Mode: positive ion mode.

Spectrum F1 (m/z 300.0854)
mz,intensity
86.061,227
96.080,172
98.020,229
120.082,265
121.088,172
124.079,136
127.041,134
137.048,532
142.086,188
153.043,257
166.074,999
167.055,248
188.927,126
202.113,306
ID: Likely formula C9H18NO8P ([M+H]+, ion C9H19NO8P+). It comes off at 59 s.
Structure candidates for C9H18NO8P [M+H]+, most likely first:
- Phosphopantothenic acid, CC(C)(COP(=O)(O)O)C(O)C(=O)NCCC(=O)O (46%)
- something else (54%)
Peaks:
- 86.061 C4H8NO+
- 96.080 C6H10N+
- 120.082 C8H10N+
- 121.088 C5H13O3+
- 127.041 C6H7O3+
- 142.086 C7H12NO2+

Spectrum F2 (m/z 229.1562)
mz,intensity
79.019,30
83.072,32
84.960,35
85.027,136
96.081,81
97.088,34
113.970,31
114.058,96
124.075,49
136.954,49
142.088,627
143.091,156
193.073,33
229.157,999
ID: [M]+ of C11H21N2O3; best candidate, uncertain: Tmap, CC(C(=O)N1CCCC1C(=O)[O-])[N+](C)(C)C. It comes off at 62 s.
Structure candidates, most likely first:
- Tmap, CC(C(=O)N1CCCC1C(=O)[O-])[N+](C)(C)C as [M]+ (64%)
- C[N+](C)(C)CCC(=O)N1CCCC1C(=O)O as [M]+ (in silico) (3%)
- something else (33%)
Peaks:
- 79.019 C5H3O+
- 85.027 C4H5O2+
- 96.081 C6H10N+
- 124.075 C7H10NO+
- 142.088 C7H12NO2+ (C4H9NO lost)
- 229.157 precursor

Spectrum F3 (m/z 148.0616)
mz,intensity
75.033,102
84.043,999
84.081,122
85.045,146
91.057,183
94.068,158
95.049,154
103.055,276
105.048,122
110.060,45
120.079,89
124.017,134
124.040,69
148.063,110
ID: The ion is C5H10NO4+. This scan alone may not settle the call. It comes off at 62 s.

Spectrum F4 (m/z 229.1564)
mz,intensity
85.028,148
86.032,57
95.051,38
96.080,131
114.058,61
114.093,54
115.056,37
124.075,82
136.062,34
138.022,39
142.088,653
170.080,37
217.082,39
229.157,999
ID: [M]+ of C11H21N2O3; best candidate, uncertain: Tmap, CC(C(=O)N1CCCC1C(=O)[O-])[N+](C)(C)C. This scan alone may not settle the call. It comes off at 63 s.
Structure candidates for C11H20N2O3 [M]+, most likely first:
- Tmap, CC(C(=O)N1CCCC1C(=O)[O-])[N+](C)(C)C (63%)
- something else (37%)
Peaks:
- 85.028 C4H5O2+
- 95.051 C6H7O+
- 96.080 C6H10N+
- 114.093 C6H12NO+
- 115.056 C9H7+
- 124.075 C7H10NO+
- 142.088 C7H12NO2+ (C4H9NO lost)
- 170.080 C8H12NO3+ (C3H9N lost)
- 229.157 precursor

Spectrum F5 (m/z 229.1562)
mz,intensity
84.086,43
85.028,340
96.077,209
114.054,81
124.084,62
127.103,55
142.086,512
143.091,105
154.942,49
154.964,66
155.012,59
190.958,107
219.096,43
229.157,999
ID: [M]+ of C11H21N2O3; best candidate, uncertain: Tmap, CC(C(=O)N1CCCC1C(=O)[O-])[N+](C)(C)C. This scan alone may not settle the call. It comes off at 64 s.
Structure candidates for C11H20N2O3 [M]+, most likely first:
- Tmap, CC(C(=O)N1CCCC1C(=O)[O-])[N+](C)(C)C (63%)
- something else (37%)
Peaks:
- 85.028 C4H5O2+
- 114.054 C5H8NO2+
- 142.086 C7H12NO2+ (C4H9NO lost)
- 229.157 precursor

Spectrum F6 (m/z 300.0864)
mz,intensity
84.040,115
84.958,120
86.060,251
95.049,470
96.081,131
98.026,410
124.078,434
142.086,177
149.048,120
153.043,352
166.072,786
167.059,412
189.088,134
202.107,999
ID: Likely formula C9H18NO8P ([M+H]+, ion C9H19NO8P+). It comes off at 64 s.
Structure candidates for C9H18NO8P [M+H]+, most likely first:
- Phosphopantothenic acid, CC(C)(COP(=O)(O)O)C(O)C(=O)NCCC(=O)O (46%)
- CC(C)(CO)C(O)C(=O)NCCC(=O)OP(=O)(O)O (3%)
- something else (51%)
Peaks:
- 86.060 C4H8NO+
- 95.049 C6H7O+
- 96.081 C6H10N+
- 98.026 C4H4NO2+
- 142.086 C7H12NO2+
- 166.072 C5H12NO5+
- 202.107 C9H16NO4+ (H3PO4 lost)

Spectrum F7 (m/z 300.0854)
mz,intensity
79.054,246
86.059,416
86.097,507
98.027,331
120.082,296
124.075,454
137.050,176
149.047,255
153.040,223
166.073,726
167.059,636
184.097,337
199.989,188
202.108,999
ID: Tentative composition C9H19NO8P+. It comes off at 65 s.
Structure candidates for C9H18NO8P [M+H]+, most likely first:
- Phosphopantothenic acid, CC(C)(COP(=O)(O)O)C(O)C(=O)NCCC(=O)O (46%)
- something else (54%)
Peaks:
- 79.054 C6H7+
- 86.097 C5H12N+
- 120.082 C8H10N+
- 124.075 C7H10NO+
- 166.073 C5H12NO5+
- 202.108 C9H16NO4+ (H3PO4 lost)

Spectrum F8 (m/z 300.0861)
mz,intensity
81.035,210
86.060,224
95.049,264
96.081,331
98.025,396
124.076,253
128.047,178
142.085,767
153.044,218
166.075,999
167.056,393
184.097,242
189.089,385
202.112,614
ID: Likely formula C9H18NO8P ([M+H]+, ion C9H19NO8P+). It comes off at 66 s.
Structure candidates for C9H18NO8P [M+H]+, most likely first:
- Phosphopantothenic acid, CC(C)(COP(=O)(O)O)C(O)C(=O)NCCC(=O)O (46%)
- CC(C)(CO)C(O)C(=O)NCCC(=O)OP(=O)(O)O (6%)
- something else (48%)
Peaks:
- 81.035 C5H5O+
- 86.060 C4H8NO+
- 95.049 C6H7O+
- 96.081 C6H10N+
- 98.025 C4H4NO2+
- 124.076 C7H10NO+
- 128.047 C2H11NO3P+
- 142.085 C7H12NO2+

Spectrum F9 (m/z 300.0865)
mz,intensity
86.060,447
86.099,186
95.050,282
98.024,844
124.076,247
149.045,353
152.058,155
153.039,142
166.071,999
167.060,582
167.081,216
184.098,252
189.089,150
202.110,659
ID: Likely formula C9H18NO8P ([M+H]+, ion C9H19NO8P+). This scan alone may not settle the call. It comes off at 70 s.
Structure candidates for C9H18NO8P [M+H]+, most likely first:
- Phosphopantothenic acid, CC(C)(COP(=O)(O)O)C(O)C(=O)NCCC(=O)O (37%)
- CC(=O)NC1C(O)CC(COP(=O)(O)O)C(O)C1O (4%)
- CC(C)(CO)C(OP(=O)(O)O)C(=O)NCCC(=O)O (3%)
- CC(NC(=O)C(O)C(C)(C)COP(=O)(O)O)C(=O)O (3%)
- something else (53%)
Peaks:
- 86.060 C4H8NO+
- 95.050 C6H7O+
- 98.024 C4H4NO2+
- 124.076 C7H10NO+
- 149.045 C5H9O5+
- 166.071 C5H12NO5+

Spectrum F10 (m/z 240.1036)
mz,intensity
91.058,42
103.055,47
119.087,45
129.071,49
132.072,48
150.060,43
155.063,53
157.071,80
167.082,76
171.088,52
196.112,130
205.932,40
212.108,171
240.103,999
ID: Tentative composition C15H14NO2+. This scan alone may not settle the call. It comes off at 70 s.

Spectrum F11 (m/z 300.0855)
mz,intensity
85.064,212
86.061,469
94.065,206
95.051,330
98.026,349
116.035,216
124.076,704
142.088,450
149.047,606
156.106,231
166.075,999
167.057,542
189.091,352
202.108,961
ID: Likely formula C9H18NO8P ([M+H]+, ion C9H19NO8P+). It comes off at 71 s.
Structure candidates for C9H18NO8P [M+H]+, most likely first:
- Phosphopantothenic acid, CC(C)(COP(=O)(O)O)C(O)C(=O)NCCC(=O)O (46%)
- CC(=O)NC1C(O)CC(COP(=O)(O)O)C(O)C1O (5%)
- CC(C)(CO)C(OP(=O)(O)O)C(=O)NCCC(=O)O (4%)
- CC(NC(=O)C(O)C(C)(C)COP(=O)(O)O)C(=O)O (4%)
- something else (41%)
Peaks:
- 85.064 C5H9O+
- 86.061 C4H8NO+
- 94.065 C6H8N+
- 95.051 C6H7O+
- 116.035 C4H6NO3+
- 124.076 C7H10NO+
- 142.088 C7H12NO2+
- 202.108 C9H16NO4+ (H3PO4 lost)

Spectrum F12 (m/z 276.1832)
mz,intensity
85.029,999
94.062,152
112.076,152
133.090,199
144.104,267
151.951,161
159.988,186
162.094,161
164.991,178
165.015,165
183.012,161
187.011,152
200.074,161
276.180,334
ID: Tentative composition C13H26NO5+. This scan alone may not settle the call. Much of the strong signal is not assigned to this ion. It comes off at 71 s.

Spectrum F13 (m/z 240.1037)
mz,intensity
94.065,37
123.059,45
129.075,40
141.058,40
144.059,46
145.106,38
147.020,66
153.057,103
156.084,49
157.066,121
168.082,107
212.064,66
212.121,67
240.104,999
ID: Tentative composition C15H14NO2+. This scan alone may not settle the call. It comes off at 71 s.

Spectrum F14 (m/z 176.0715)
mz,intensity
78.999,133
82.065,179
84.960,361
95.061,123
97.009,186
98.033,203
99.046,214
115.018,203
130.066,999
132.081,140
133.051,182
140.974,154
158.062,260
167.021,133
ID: Likely formula C10H9NO2 ([M+H]+, ion C10H10NO2+). It comes off at 72 s.

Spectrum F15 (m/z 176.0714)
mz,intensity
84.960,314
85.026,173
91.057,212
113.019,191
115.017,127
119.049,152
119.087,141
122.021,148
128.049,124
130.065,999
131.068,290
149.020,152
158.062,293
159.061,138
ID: Likely formula C10H9NO2 ([M+H]+, ion C10H10NO2+). Much of the strong signal is not assigned to this ion. It comes off at 73 s.

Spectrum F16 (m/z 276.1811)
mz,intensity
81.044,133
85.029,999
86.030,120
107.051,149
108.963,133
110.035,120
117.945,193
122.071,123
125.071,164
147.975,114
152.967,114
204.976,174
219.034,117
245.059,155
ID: Tentative composition C13H26NO5+. This scan alone may not settle the call. Much of the strong signal is not assigned to this ion. It comes off at 73 s.

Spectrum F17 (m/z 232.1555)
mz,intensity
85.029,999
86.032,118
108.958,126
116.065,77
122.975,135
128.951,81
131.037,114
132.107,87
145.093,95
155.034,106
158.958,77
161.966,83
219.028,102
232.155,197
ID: Tentative composition C11H22NO4+. It comes off at 75 s.
Peaks:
- 85.029 C4H5O2+
- 232.155 precursor

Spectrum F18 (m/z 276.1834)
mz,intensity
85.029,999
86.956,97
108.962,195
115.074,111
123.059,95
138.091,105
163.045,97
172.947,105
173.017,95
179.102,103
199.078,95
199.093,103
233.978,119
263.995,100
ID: Tentative composition C13H26NO5+. This scan alone may not settle the call. It comes off at 75 s.
Peaks:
- 85.029 C4H5O2+
- 138.091 C8H12NO+

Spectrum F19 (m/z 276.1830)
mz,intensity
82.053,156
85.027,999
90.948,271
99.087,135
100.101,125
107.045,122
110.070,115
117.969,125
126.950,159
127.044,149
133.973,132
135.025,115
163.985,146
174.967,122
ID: Tentative composition C13H26NO5+. This scan alone may not settle the call. Much of the strong signal is not assigned to this ion. It comes off at 78 s.

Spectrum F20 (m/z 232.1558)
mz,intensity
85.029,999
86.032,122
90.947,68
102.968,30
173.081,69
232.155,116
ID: The ion is C11H22NO4+. This scan alone may not settle the call. It comes off at 78 s.
Peaks:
- 85.029 C4H5O2+
- 173.081 C8H13O4+ (C3H9N lost)
- 232.155 precursor

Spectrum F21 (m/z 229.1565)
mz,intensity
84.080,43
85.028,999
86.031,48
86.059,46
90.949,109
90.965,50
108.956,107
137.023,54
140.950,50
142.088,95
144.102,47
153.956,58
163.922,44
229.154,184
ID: Ranked ion formulas (unconfirmed): C11H21N2O3+ (score 0.17, explains 44%). Small ions: 142.088 C7H12NO2+. It comes off at 79 s.

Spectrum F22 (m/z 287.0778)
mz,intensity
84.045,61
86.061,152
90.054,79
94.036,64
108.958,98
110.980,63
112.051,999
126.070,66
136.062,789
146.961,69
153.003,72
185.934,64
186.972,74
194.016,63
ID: Small ions: 90.054 C3H8NO2+, 86.061 C4H8NO+. It comes off at 82 s.

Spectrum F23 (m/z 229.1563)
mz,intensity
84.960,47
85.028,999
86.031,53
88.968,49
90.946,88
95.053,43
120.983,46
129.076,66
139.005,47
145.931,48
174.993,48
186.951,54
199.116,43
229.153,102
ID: Ranked ion formulas (unconfirmed): C11H21N2O3+ (score 0.10, explains 31%). It comes off at 82 s.

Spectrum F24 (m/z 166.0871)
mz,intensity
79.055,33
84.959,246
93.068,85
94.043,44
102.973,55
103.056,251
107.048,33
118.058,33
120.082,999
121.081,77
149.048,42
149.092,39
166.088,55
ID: [M+H]+ of C9H11NO2, probably Phenylalanine, NC(Cc1ccccc1)C(=O)O. This scan alone may not settle the call. It comes off at 83 s.
Structure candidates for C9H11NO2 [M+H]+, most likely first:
- Phenylalanine, NC(Cc1ccccc1)C(=O)O (82%)
- something else (18%)
Peaks:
- 103.056 C8H7+ (CH5NO2 lost)
- 120.082 C8H10N+ phenylalanine immonium
- 166.088 precursor

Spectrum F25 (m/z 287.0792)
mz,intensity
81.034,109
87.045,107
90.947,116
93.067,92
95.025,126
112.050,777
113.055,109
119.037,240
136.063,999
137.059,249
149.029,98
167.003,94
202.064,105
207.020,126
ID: Small ions: 87.045 C4H7O2+. It comes off at 85 s.

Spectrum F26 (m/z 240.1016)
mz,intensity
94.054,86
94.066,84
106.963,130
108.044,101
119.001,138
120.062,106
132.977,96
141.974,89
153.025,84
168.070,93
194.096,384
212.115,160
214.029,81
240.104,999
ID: Tentative composition C15H14NO2+. This scan alone may not settle the call. It comes off at 89 s.

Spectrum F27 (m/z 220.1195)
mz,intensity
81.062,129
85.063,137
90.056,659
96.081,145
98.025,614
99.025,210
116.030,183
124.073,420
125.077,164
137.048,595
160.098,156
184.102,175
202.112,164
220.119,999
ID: [M+H]+ of C9H17NO5; best candidate, uncertain: pantothenic acid, CC(C)(CO)C(O)C(=O)NCCC(=O)O. It comes off at 90 s.

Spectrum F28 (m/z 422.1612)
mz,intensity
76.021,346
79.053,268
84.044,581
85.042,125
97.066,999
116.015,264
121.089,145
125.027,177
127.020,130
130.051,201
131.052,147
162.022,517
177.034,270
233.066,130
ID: Tentative composition C16H28N3O8S+. This scan alone may not settle the call. It comes off at 93 s.
Peaks:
- 76.021 C2H6NS+
- 79.053 C6H7+
- 84.044 C4H6NO+
- 97.066 C6H9O+
- 116.015 C4H6NOS+
- 125.027 C3H9O3S+
- 130.051 C5H8NO3+
- 131.052 C6H11OS+
- 162.022 C5H8NO3S+

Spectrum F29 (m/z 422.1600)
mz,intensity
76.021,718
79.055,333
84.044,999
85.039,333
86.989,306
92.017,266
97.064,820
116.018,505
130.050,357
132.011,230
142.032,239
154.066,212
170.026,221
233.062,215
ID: Likely formula C16H27N3O8S ([M+H]+, ion C16H28N3O8S+). This scan alone may not settle the call. It comes off at 94 s.
Peaks:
- 76.021 C2H6NS+
- 79.055 C6H7+
- 84.044 C4H6NO+
- 85.039 C3H5N2O+
- 92.017 C2H6NOS+
- 97.064 C6H9O+
- 116.018 C4H6NOS+
- 130.050 C5H8NO3+
- 132.011 C4H6NO2S+
- 142.032 C6H8NOS+
- 170.026 C7H8NO2S+
- 233.062 C13H13O2S+

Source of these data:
Organism or sample type: Mus musculus
MS platform: maXis
Study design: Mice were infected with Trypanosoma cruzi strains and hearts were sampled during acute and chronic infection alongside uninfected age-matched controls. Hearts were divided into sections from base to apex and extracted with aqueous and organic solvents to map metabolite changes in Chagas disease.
Material: heart tissue
Health: uninfected control
Study: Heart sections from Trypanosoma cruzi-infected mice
